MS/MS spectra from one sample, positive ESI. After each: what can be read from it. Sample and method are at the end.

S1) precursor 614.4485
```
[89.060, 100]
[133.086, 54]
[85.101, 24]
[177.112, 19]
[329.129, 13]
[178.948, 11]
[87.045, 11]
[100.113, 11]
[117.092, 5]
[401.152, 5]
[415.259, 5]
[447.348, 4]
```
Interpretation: Best ion formula, uncertain: C30H64NO11+. This spectrum alone may not be enough to confirm it. tR 5.5 min.
Candidates for C30H60O11 [M+NH4]+, with the chance of each: 0.51 CCCCCCCCCCCCOCCOCCOCCOCCOCCOCCOCCOCCOCC(=O)O; 0.49 none of these
Assigned peaks: m/z 177.112 C8H17O4+; m/z 133.086 C6H13O3+; m/z 89.060 C4H9O2+; m/z 87.045 C4H7O2+; m/z 85.101 C6H13+

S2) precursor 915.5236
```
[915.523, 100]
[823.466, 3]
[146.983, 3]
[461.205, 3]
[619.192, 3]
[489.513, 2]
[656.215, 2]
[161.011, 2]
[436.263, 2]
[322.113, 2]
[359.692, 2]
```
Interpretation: Ion formula C52H76NaO12+; adduct and structure open. Another ion of the same compound would help confirm this. tR 5.5 min.

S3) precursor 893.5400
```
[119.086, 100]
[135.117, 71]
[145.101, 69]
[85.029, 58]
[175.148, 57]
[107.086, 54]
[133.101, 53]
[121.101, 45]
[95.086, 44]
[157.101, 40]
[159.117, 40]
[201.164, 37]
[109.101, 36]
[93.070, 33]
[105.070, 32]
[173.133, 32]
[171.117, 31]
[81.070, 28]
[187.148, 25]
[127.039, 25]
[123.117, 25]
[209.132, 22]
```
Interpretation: Best ion formula, uncertain: C52H77O12+. tR 5.5 min.
Assigned peaks: m/z 209.132 C16H17+; m/z 201.164 C15H21+; m/z 187.148 C14H19+; m/z 175.148 C13H19+; m/z 173.133 C13H17+; m/z 171.117 C13H15+; m/z 159.117 C12H15+; m/z 157.101 C12H13+; m/z 145.101 C11H13+; m/z 135.117 C10H15+; m/z 133.101 C10H13+; m/z 127.039 C6H7O3+; m/z 123.117 C9H15+; m/z 121.101 C9H13+; m/z 119.086 C9H11+; m/z 109.101 C8H13+; m/z 107.086 C8H11+; m/z 105.070 C8H9+; m/z 95.086 C7H11+; m/z 93.070 C7H9+; m/z 85.029 C4H5O2+; m/z 81.070 C6H9+

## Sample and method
Source: Zea mays with Bacillus subtilis
Acquired on: Q-Exactive
Study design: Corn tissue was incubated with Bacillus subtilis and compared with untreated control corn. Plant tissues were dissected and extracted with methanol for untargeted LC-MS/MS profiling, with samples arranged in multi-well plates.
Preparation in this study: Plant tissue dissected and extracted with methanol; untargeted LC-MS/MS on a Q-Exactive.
This injection: material: corn plant tissue; treatment: Bacillus subtilis inoculation; extract: methanol
Data set: Corn-Bacillus Interaction V
